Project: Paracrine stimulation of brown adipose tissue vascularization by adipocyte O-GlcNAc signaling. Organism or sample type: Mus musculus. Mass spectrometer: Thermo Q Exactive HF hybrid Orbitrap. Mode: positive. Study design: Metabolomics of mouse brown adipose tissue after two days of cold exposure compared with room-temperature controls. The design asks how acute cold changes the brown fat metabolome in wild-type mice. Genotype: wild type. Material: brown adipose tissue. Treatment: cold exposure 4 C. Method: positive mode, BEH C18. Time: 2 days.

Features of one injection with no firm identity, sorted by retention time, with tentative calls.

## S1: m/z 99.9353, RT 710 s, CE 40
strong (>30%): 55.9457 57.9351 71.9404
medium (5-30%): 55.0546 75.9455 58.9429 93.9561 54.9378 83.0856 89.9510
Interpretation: Reads as inorganic or metal-containing ion. The spectrum may be mixed.

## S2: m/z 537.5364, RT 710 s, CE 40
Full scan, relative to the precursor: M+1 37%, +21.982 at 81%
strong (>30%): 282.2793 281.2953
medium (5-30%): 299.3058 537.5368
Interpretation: Likely N-[2-(hexadecanoylamino)ethyl]hexadecanamide, CCCCCCCCCCCCCCCC(=O)NCCNC(=O)CCCCCCCCCCCCCCC or a close isomer (C34H68N2O2, [M+H]+). Class: Fatty Acyls.
Fragment ions: 281.2953 C18H37N2+ | 282.2793 C18H36NO+ | 299.3058 C18H39N2O+ | 537.5368 C34H69N2O2+ precursor
Candidates for C34H68N2O2 [M+H]+, with the chance of each: 73% N-[2-(hexadecanoylamino)ethyl]hexadecanamide, CCCCCCCCCCCCCCCC(=O)NCCNC(=O)CCCCCCCCCCCCCCC | 4% 2-hexyl-N-[2-(2-hexyldecanoylamino)ethyl]decanamide, CCCCCCCCC(CCCCCC)C(=O)NCCNC(=O)C(CCCCCC)CCCCCCCC | 23% none of these

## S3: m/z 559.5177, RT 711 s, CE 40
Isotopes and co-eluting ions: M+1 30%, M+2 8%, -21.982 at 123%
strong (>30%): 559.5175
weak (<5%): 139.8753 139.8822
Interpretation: Composition C34H68N2NaO2+; not identified further. This ion alone may not settle the call.

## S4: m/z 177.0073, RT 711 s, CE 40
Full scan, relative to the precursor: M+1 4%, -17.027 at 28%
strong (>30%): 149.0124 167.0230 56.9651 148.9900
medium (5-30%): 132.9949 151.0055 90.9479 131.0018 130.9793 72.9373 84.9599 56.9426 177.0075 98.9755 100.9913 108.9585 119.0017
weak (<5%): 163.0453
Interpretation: Probably not a sample metabolite as such: calcium adduct ion, CaC5H8NO2Na+.

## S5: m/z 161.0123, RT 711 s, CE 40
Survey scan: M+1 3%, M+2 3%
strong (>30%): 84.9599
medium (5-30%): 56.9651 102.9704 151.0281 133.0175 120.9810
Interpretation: Probably not a sample metabolite as such: calcium adduct ion, CaC4H9O4+.

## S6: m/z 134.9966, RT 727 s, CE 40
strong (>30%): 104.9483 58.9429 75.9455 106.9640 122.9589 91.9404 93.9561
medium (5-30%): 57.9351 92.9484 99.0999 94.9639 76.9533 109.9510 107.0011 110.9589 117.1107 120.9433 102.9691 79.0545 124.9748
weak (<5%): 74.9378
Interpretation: Reads as inorganic or metal-containing ion. The spectrum may be mixed.

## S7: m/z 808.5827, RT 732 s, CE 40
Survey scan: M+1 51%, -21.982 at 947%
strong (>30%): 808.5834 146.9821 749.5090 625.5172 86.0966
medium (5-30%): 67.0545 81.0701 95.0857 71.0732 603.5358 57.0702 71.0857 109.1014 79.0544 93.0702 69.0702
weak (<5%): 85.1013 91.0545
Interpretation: Likely formula C44H84NO8P ([M+Na]+, ion C44H84NNaO8P+).
Fragment ions: 57.0702 C4H9+ | 67.0545 C5H7+ | 69.0702 C5H9+ | 71.0857 C5H11+ | 79.0544 C6H7+ | 81.0701 C6H9+ | 85.1013 C6H13+ | 86.0966 C5H12N+ | 91.0545 C7H7+ | 93.0702 C7H9+ | 95.0857 C7H11+ | 109.1014 C8H13+ | 146.9821 C2H5NaO4P+ | 749.5090 C41H75NaO8P+ (C3H9N lost) | 808.5834 C44H84NNaO8P+ precursor

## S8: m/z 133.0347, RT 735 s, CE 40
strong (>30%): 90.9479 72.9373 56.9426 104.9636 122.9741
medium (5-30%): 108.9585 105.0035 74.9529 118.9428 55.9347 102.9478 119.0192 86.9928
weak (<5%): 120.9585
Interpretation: Reads as inorganic or metal-containing ion. The spectrum may be mixed.

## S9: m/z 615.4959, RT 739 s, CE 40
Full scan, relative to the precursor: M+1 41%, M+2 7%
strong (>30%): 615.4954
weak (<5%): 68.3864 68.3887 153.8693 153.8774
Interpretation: Ion formula probably C37H68NaO5+. A better scan would help confirm this.

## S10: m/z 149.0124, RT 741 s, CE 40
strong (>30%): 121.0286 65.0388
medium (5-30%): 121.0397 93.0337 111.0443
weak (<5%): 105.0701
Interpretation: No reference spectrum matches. Formula: undetermined. The spectrum may be mixed.

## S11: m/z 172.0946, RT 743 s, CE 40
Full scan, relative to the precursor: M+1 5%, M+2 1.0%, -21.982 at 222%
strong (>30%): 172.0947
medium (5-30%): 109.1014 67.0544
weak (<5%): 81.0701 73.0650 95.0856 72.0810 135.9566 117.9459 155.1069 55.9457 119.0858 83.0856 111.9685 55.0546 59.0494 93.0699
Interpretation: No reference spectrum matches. Formula: undetermined.

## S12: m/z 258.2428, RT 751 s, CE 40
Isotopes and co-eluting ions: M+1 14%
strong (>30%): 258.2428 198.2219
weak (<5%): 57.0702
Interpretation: [M+H]+ of C15H31NO2; a weak lead is 3-(dodecylamino)propanoic acid, CCCCCCCCCCCCNCCC(=O)O or something close to it. Class: Carboxylic acids and derivatives.
Fragment ions: 57.0702 C4H9+ | 198.2219 C13H28N+ (C2H4O2 lost) | 258.2428 C15H32NO2+ precursor
Candidates for C15H31NO2 [M+H]+, with the chance of each: 52% 3-(dodecylamino)propanoic acid, CCCCCCCCCCCCNCCC(=O)O | 48% none of these

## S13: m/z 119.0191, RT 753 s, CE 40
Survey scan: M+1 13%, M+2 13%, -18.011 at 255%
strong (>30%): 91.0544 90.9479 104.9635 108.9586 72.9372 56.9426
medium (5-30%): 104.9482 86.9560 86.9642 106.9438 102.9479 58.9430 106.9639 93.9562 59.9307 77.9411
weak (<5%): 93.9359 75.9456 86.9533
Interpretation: Reads as inorganic or metal-containing ion.

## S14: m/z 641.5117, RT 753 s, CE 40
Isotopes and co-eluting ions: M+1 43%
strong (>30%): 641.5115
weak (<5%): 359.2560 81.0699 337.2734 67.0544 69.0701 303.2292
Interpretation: Likely formula C39H70O5 ([M+Na]+, ion C39H70NaO5+). Class: Glycerolipids.
Fragment ions: 67.0544 C5H7+ | 69.0701 C5H9+ | 81.0699 C6H9+ | 303.2292 C18H32NaO2+ | 359.2560 C21H36NaO3+ | 641.5115 C39H70NaO5+ precursor

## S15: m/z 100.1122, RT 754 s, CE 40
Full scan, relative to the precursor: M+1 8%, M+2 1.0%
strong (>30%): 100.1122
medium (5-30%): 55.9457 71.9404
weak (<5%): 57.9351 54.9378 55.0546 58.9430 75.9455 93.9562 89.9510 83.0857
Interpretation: Composition C6H14N+; not identified further.

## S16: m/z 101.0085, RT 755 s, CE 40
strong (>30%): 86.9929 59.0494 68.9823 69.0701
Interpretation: Probably not a sample metabolite as such: magnesium adduct ion, MgC2H5O3+. The spectrum may be mixed.
